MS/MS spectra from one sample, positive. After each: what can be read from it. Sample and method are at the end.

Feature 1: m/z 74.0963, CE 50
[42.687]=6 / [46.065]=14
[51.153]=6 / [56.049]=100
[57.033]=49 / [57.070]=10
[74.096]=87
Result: C4H12N+; most likely C4H11N as [M+H]+. No structure assigned. The spectrum may be mixed. Retention time: 18.1 min.

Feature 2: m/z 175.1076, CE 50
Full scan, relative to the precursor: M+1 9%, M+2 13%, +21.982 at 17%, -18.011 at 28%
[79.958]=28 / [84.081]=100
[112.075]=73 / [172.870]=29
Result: C7H15N2O3+; most likely C7H14N2O3 as [M+H]+. No structure assigned. Class: Carboxylic acids and derivatives. (p = 0.89). Retention time: 18.1 min.
Annotated peaks: 84.081 C5H10N+ (loss of C2H5NO3) | 112.075 C6H10NO+ (loss of CH5NO2)
Ranked candidates for C7H14N2O3 [M+H]+: N-epsilon-Formyl-L-lysine, NC(CCCCNC=O)C(=O)O (36%) | 2,6-diamino-7-oxoheptanoic acid, NC(C=O)CCCC(N)C(=O)O (3%) | none of these (61%)

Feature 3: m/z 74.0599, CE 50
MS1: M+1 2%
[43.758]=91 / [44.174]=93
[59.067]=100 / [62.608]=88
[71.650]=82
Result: Ion formula C3H8NO+; adduct and structure open. A better scan would help confirm this. Much of the strong signal is not assigned to this ion. Retention time: 18.1 min.

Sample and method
Source: Escherichia coli
Acquired on: Thermo Orbitrap Exploris 240
Sample: material: culture supernatant; time: 4 h; dose: 4x MIC; strain: clinical isolate
Title: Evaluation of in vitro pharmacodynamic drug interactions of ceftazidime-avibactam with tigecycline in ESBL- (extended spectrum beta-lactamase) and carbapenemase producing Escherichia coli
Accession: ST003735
